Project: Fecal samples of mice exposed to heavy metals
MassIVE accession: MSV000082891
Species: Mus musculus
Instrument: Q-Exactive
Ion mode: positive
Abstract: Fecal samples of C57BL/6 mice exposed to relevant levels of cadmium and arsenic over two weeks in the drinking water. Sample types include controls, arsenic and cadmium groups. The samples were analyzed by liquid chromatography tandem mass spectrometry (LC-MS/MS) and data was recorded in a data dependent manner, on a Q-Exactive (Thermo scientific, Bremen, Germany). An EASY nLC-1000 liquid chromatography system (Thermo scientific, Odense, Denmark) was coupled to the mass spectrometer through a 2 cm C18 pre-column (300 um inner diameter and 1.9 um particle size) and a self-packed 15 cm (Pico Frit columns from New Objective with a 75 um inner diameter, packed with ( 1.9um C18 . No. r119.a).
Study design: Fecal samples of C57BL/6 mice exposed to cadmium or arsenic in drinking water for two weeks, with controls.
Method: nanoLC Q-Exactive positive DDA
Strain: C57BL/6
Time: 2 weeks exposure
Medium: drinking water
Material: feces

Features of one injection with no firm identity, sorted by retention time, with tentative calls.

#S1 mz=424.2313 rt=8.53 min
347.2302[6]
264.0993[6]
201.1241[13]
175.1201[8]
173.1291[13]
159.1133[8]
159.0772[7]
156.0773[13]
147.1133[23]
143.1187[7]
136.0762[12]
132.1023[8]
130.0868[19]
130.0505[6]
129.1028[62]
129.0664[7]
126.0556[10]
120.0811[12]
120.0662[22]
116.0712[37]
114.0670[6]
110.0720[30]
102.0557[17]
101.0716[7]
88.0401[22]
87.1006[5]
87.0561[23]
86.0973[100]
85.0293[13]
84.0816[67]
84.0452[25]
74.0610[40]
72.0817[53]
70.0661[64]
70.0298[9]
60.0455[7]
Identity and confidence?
Fragments with one fitting formula: 159.0772 C6H11N2O3+, 156.0773 C6H10N3O2+, 147.1133 C6H15N2O2+, 143.1187 C7H15N2O+, 130.0868 C6H12NO2+, 130.0505 C5H8NO3+, 129.1028 C6H13N2O+, 129.0664 C5H9N2O2+, 126.0556 C6H8NO2+, 120.0811 C8H10N+, 120.0662 C4H10NO3+, 116.0712 C5H10NO2+, 110.0720 C5H8N3+, 102.0557 C4H8NO2+, 101.0716 C4H9N2O+, 88.0401 C3H6NO2+, 87.0561 C3H7N2O+, 86.0973 C5H12N+, 85.0293 C4H5O2+, 84.0816 C5H10N+, 84.0452 C4H6NO+, 74.0610 C3H8NO+, 72.0817 C4H10N+, 70.0661 C4H8N+, 70.0298 C3H4NO+. Possible markers: 110.0720 (histidine immonium), 86.0973 (leucine or isoleucine immonium), 84.0816 (lysine or pipecolate immonium). No confident formula. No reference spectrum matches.

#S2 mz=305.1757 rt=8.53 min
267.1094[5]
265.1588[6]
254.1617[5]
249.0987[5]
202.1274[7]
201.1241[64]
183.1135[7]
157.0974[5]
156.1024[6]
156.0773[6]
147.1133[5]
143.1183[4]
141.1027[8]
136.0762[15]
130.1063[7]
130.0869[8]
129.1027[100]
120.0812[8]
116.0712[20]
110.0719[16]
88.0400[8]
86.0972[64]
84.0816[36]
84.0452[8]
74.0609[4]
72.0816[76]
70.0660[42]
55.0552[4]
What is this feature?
Fragments with one fitting formula: 156.0773 C6H10N3O2+, 130.0869 C6H12NO2+, 120.0812 C8H10N+, 116.0712 C5H10NO2+, 110.0719 C5H8N3+, 88.0400 C3H6NO2+, 86.0972 C5H12N+, 84.0816 C5H10N+, 84.0452 C4H6NO+, 72.0816 C4H10N+, 70.0660 C4H8N+. Possible markers: 110.0719 (histidine immonium), 86.0972 (leucine or isoleucine immonium), 84.0816 (lysine or pipecolate immonium). No confident formula. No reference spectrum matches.

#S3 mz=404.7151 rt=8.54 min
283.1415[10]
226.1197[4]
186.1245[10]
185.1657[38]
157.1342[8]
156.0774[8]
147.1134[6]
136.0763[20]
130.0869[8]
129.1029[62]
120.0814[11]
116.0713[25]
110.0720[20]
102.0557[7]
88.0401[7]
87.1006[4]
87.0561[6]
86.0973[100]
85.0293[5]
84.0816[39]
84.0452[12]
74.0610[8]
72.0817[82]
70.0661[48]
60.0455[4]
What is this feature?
Fragments with one fitting formula: 156.0774 C6H10N3O2+, 147.1134 C6H15N2O2+, 136.0763 C8H10NO+, 130.0869 C6H12NO2+, 129.1029 C6H13N2O+, 120.0814 C8H10N+, 116.0713 C5H10NO2+, 110.0720 C5H8N3+, 102.0557 C4H8NO2+, 88.0401 C3H6NO2+, 87.0561 C3H7N2O+, 86.0973 C5H12N+, 84.0816 C5H10N+, 84.0452 C4H6NO+, 74.0610 C3H8NO+, 72.0817 C4H10N+, 70.0661 C4H8N+. Possible markers: 136.0763 (tyrosine immonium), 110.0720 (histidine immonium), 86.0973 (leucine or isoleucine immonium). No confident formula. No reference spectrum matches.

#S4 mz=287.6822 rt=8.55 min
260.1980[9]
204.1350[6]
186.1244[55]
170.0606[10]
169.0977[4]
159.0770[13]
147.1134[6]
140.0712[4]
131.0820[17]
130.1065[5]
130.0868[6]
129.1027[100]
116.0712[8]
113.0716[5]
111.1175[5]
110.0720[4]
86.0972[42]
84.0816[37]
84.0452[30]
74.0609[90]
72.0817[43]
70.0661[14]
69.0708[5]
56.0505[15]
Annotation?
Fragments with one fitting formula: 86.0972 C5H12N+, 84.0816 C5H10N+, 84.0452 C4H6NO+, 74.0609 C3H8NO+, 72.0817 C4H10N+, 70.0661 C4H8N+, 56.0505 C3H6N+. Possible markers: 86.0972 (leucine or isoleucine immonium), 84.0816 (lysine or pipecolate immonium), 84.0452 (glutamate or glutamine fragment). No confident formula. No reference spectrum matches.

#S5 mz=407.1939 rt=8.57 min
407.1933[13] (C19H27N4O6+ (precursor))
389.1833[33] (C19H25N4O5+ (H2O lost))
377.1831[7] (C18H25N4O5+ (CH2O lost))
371.1728[32] (C19H23N4O4+ (2 H2O lost))
348.1752[5]
347.1725[100] (C17H23N4O4+ (C2H4O2 lost))
329.1619[51] (C17H21N4O3+ (C2H6O3 lost))
317.1619[13] (C16H21N4O3+ (C3H6O3 lost))
305.1617[7] (C15H21N4O3+)
302.1512[4] (C16H20N3O3+)
301.1675[4]
284.1403[17] (C16H18N3O2+)
283.1563[7]
266.1299[9] (C16H16N3O+)
259.1565[7]
256.1458[6] (C15H18N3O+)
242.1296[18] (C14H16N3O+)
241.1456[4]
230.0781[6] (C8H12N3O5+)
214.1350[9] (C13H16N3+)
187.1087[5] (C8H15N2O3+)
173.0564[6] (C6H9N2O4+)
156.0774[4] (C6H10N3O2+)
136.0763[5] (C8H10NO+)
129.1028[18] (C6H13N2O+)
120.0812[5] (C8H10N+)
116.0712[18] (C5H10NO2+)
110.0719[9] (C5H8N3+)
102.0557[5] (C4H8NO2+)
88.0401[6] (C3H6NO2+)
86.0973[25] (C5H12N+)
84.0816[19] (C5H10N+)
84.0452[8] (C4H6NO+)
74.0609[5] (C3H8NO+)
72.0817[28] (C4H10N+)
70.0661[32] (C4H8N+)
Identity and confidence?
Ion formula probably C19H27N4O6+. Estimated probability 0.56.

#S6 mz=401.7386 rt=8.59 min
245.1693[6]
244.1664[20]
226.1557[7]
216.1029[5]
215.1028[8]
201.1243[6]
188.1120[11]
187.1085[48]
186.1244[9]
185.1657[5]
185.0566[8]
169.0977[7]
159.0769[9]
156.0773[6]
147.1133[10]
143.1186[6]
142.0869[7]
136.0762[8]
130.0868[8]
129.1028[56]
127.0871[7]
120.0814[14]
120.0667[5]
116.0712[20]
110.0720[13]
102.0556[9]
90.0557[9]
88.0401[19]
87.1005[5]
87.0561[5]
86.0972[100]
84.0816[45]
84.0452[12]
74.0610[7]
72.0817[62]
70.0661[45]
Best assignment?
Fragments with one fitting formula: 159.0769 C6H11N2O3+, 156.0773 C6H10N3O2+, 147.1133 C6H15N2O2+, 143.1186 C7H15N2O+, 142.0869 C7H12NO2+, 130.0868 C6H12NO2+, 129.1028 C6H13N2O+, 127.0871 C6H11N2O+, 120.0814 C8H10N+, 116.0712 C5H10NO2+, 110.0720 C5H8N3+, 102.0556 C4H8NO2+, 90.0557 C3H8NO2+, 88.0401 C3H6NO2+, 87.0561 C3H7N2O+, 86.0972 C5H12N+, 84.0816 C5H10N+, 84.0452 C4H6NO+, 74.0610 C3H8NO+, 72.0817 C4H10N+, 70.0661 C4H8N+. Possible markers: 86.0972 (leucine or isoleucine immonium), 84.0816 (lysine or pipecolate immonium), 70.0661 (proline immonium). No confident formula. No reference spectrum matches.

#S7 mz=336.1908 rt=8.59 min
329.1838[16]
256.1299[9] (C11H18N3O4+ (C6H8 lost))
226.1559[7] (C11H20N3O2+)
212.1037[7] (C9H14N3O3+)
201.1245[7] (C9H17N2O3+)
187.1085[55] (C8H15N2O3+)
186.1248[4] (C8H16N3O2+)
173.1291[13] (C8H17N2O2+)
169.0977[8] (C8H13N2O2+)
156.0771[8] (C6H10N3O2+)
155.0821[10] (C7H11N2O2+)
147.1133[7] (C6H15N2O2+)
142.0869[10] (C7H12NO2+)
141.1028[5] (C7H13N2O+)
136.0763[12] (C8H10NO+)
130.0869[8] (C6H12NO2+)
129.1028[75] (C6H13N2O+)
127.0872[13] (C6H11N2O+)
120.0814[10] (C8H10N+)
118.0869[12] (C5H12NO2+)
116.0713[38] (C5H10NO2+)
110.0720[18] (C5H8N3+)
102.0558[12] (C4H8NO2+)
88.0401[16] (C3H6NO2+)
87.0561[9] (C3H7N2O+)
86.0972[91] (C5H12N+)
84.0816[68] (C5H10N+)
84.0453[16] (C4H6NO+)
74.0610[9] (C3H8NO+)
73.0850[4]
72.0817[100] (C4H10N+)
70.0661[75] (C4H8N+)
69.0708[7] (C5H9+)
60.0454[8] (C2H6NO+)
56.0506[5] (C3H6N+)
55.0552[6] (C4H7+)
Identity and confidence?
Tentatively Gly-Leu-Phe, CC(C)CC(NC(=O)CN)C(=O)NC(Cc1ccccc1)C(=O)O or a related isomer (C17H25N3O4, [M+H]+). Estimated probability 0.50.
Possible structures for C17H25N3O4 [M+H]+ (probability): Gly-Leu-Phe, CC(C)CC(NC(=O)CN)C(=O)NC(Cc1ccccc1)C(=O)O, p=0.05; Leu-Gly-Phe, CC(C)CC(N)C(=O)NCC(=O)NC(Cc1ccccc1)C(=O)O, p=0.05; other, p=0.90

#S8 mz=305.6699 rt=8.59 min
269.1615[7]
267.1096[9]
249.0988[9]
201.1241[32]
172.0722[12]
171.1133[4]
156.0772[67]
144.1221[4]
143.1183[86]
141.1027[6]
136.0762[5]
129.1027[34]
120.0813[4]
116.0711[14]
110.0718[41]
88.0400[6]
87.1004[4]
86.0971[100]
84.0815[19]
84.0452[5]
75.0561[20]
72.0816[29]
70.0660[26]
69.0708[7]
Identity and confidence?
Fragments with one fitting formula: 88.0400 C3H6NO2+, 86.0971 C5H12N+, 84.0815 C5H10N+, 84.0452 C4H6NO+, 75.0561 C2H7N2O+, 72.0816 C4H10N+, 70.0660 C4H8N+, 69.0708 C5H9+. Possible markers: 86.0971 (leucine or isoleucine immonium), 84.0815 (lysine or pipecolate immonium), 70.0660 (proline immonium). No confident formula. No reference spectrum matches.

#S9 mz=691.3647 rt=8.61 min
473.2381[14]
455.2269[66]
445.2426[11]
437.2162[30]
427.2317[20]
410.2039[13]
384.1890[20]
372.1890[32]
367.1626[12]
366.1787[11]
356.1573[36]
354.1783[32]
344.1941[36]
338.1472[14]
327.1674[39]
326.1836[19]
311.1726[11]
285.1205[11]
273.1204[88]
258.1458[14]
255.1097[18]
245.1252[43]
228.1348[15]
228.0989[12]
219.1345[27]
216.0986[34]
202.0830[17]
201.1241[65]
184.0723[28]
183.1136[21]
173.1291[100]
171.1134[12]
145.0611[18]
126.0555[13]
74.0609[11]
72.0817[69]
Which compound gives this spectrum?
Fragments with one fitting formula: 145.0611 C5H9N2O3+, 126.0555 C6H8NO2+, 74.0609 C3H8NO+, 72.0817 C4H10N+. No confident formula. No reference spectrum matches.

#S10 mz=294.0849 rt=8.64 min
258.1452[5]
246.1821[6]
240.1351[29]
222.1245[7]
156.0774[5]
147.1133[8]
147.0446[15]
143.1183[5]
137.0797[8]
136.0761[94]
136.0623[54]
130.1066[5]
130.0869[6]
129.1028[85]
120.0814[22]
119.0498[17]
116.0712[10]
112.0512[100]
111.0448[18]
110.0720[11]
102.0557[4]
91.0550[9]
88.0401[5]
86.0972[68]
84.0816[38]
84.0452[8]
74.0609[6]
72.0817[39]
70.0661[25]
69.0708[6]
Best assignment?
Fragments with one fitting formula: 147.1133 C6H15N2O2+, 130.0869 C6H12NO2+, 129.1028 C6H13N2O+, 120.0814 C8H10N+, 116.0712 C5H10NO2+, 112.0512 C4H6N3O+, 111.0448 C6H7O2+, 110.0720 C5H8N3+, 91.0550 C7H7+, 88.0401 C3H6NO2+, 86.0972 C5H12N+, 84.0816 C5H10N+, 84.0452 C4H6NO+, 74.0609 C3H8NO+, 72.0817 C4H10N+, 70.0661 C4H8N+, 69.0708 C5H9+. Possible markers: 120.0814 (phenylalanine immonium), 86.0972 (leucine or isoleucine immonium), 84.0816 (lysine or pipecolate immonium). No confident formula. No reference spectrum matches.

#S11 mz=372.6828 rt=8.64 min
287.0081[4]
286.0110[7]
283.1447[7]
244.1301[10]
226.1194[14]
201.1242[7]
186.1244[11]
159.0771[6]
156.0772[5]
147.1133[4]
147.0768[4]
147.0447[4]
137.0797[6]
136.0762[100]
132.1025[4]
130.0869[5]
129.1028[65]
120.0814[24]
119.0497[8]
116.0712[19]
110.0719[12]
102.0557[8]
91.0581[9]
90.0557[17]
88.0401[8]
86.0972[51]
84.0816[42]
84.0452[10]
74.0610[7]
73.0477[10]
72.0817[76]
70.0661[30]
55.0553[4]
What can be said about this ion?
Fragments with one fitting formula: 159.0771 C6H11N2O3+, 156.0772 C6H10N3O2+, 130.0869 C6H12NO2+, 129.1028 C6H13N2O+, 120.0814 C8H10N+, 116.0712 C5H10NO2+, 110.0719 C5H8N3+, 102.0557 C4H8NO2+, 90.0557 C3H8NO2+, 88.0401 C3H6NO2+, 86.0972 C5H12N+, 84.0816 C5H10N+, 84.0452 C4H6NO+, 74.0610 C3H8NO+, 72.0817 C4H10N+, 70.0661 C4H8N+. Possible markers: 120.0814 (phenylalanine immonium), 86.0972 (leucine or isoleucine immonium), 84.0816 (lysine or pipecolate immonium). No confident formula. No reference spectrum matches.

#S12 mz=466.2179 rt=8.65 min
438.3205[21]
380.6862[12]
351.2227[10]
350.2197[19] (C16H32NO7+)
333.2124[34]
332.2092[66] (C16H30NO6+)
251.1509[11] (C11H23O6+)
238.1388[18]
237.1353[62] (C10H21O6+)
234.1455[18] (C9H20N3O4+)
224.1039[12] (C10H14N3O3+)
223.1561[13] (C10H23O5+)
210.1439[14]
209.1405[57] (C9H21O5+)
207.0774[13] (C10H11N2O3+)
172.0723[12] (C6H10N3O3+)
147.1133[20] (C6H15N2O2+)
144.0773[16] (C5H10N3O2+)
138.0554[21] (C7H8NO2+)
130.0868[17] (C6H12NO2+)
129.1028[45] (C6H13N2O+)
127.0872[13] (C6H11N2O+)
127.0507[18] (C5H7N2O2+)
126.0555[12] (C6H8NO2+)
116.0712[31] (C5H10NO2+)
110.0719[49] (C5H8N3+)
101.0716[8] (C4H9N2O+)
88.0401[43] (C3H6NO2+)
87.0561[22] (C3H7N2O+)
86.0972[45] (C5H12N+)
84.0816[38] (C5H10N+)
84.0452[16] (C4H6NO+)
74.0609[9] (C3H8NO+)
72.0817[25] (C4H10N+)
70.0660[100] (C4H8N+)
70.0297[8] (C3H4NO+)
What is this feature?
Ion formula probably C20H33N3NaO8+. This ion alone may not settle the call. Estimated probability 0.84.

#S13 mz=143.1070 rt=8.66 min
143.1072[20] (C8H15O2+ (precursor))
125.0966[32] (C8H13O+ (H2O lost))
125.0714[22]
125.0603[29]
120.0243[16]
115.0760[5] (C6H11O2+ (C2H4 lost))
114.9655[4]
107.0862[21] (C8H11+ (2 H2O lost))
102.9711[7]
101.0603[6] (C5H9O2+ (C3H6 lost))
98.9509[17]
97.1019[76] (C7H13+ (CH2O2 lost))
97.0655[70] (C6H9O+ (C2H6O lost))
97.0405[8]
95.0611[4]
85.0656[15] (C5H9O+ (C3H6O lost))
84.9605[100]
84.0451[7]
83.0864[67] (C6H11+ (C2H4O2 lost))
83.0500[16] (C5H7O+ (C3H8O lost))
81.0707[13] (C6H9+ (C2H6O2 lost))
80.9405[35]
79.0551[17] (C6H7+ (C2H8O2 lost))
73.0657[8] (C4H9O+ (C4H6O lost))
71.0500[22] (C4H7O+ (C4H8O lost))
69.0708[72] (C5H9+ (C3H6O2 lost))
69.0344[9] (C4H5O+ (C4H10O lost))
67.0551[8] (C5H7+ (C3H8O2 lost))
62.9301[9]
59.0502[10] (C3H7O+ (C5H8O lost))
57.0709[12] (C4H9+ (C4H6O2 lost))
57.0346[5] (C3H5O+ (C5H10O lost))
55.0553[69] (C4H7+ (C4H8O2 lost))
55.0188[5] (C3H3O+ (C5H12O lost))
54.0349[11]
Which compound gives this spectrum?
Likely formula C8H14O2 ([M+H]+, ion C8H15O2+). Estimated probability 0.83.

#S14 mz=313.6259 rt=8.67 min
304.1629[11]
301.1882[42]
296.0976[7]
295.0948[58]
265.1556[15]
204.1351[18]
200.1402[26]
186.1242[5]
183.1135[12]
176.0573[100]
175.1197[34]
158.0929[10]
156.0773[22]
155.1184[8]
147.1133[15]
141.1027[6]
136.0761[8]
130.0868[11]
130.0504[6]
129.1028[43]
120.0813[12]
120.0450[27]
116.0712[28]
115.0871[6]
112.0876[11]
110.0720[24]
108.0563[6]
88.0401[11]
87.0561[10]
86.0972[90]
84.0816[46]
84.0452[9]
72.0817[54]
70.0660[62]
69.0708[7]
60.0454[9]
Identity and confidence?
Fragments with one fitting formula: 112.0876 C5H10N3+, 110.0720 C5H8N3+, 108.0563 C5H6N3+, 88.0401 C3H6NO2+, 87.0561 C3H7N2O+, 86.0972 C5H12N+, 84.0816 C5H10N+, 84.0452 C4H6NO+, 72.0817 C4H10N+, 70.0660 C4H8N+, 69.0708 C5H9+, 60.0454 C2H6NO+. Possible markers: 110.0720 (histidine immonium), 86.0972 (leucine or isoleucine immonium), 84.0816 (lysine or pipecolate immonium). No confident formula. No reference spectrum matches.

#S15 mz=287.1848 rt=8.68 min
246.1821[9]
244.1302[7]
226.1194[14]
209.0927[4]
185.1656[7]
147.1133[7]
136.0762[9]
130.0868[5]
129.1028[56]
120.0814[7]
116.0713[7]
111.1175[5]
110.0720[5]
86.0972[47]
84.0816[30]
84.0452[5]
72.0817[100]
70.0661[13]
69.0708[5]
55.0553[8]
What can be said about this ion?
Fragments with one fitting formula: 129.1028 C6H13N2O+, 120.0814 C8H10N+, 86.0972 C5H12N+, 84.0816 C5H10N+, 84.0452 C4H6NO+, 72.0817 C4H10N+, 70.0661 C4H8N+, 69.0708 C5H9+, 55.0553 C4H7+. Possible markers: 86.0972 (leucine or isoleucine immonium), 84.0816 (lysine or pipecolate immonium). No confident formula. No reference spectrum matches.

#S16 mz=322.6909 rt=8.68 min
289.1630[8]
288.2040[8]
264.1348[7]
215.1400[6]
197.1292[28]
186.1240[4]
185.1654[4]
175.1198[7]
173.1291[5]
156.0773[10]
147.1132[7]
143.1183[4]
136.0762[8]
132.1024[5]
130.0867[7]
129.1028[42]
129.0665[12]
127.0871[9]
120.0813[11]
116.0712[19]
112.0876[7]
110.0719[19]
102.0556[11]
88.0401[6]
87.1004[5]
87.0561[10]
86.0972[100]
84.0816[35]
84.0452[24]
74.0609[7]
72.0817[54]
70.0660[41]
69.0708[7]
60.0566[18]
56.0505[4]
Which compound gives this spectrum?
Fragments with one fitting formula: 120.0813 C8H10N+, 116.0712 C5H10NO2+, 112.0876 C5H10N3+, 110.0719 C5H8N3+, 102.0556 C4H8NO2+, 88.0401 C3H6NO2+, 87.0561 C3H7N2O+, 86.0972 C5H12N+, 84.0816 C5H10N+, 84.0452 C4H6NO+, 74.0609 C3H8NO+, 72.0817 C4H10N+, 70.0660 C4H8N+, 69.0708 C5H9+. Possible markers: 110.0719 (histidine immonium), 86.0972 (leucine or isoleucine immonium), 84.0816 (lysine or pipecolate immonium). No confident formula. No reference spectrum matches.
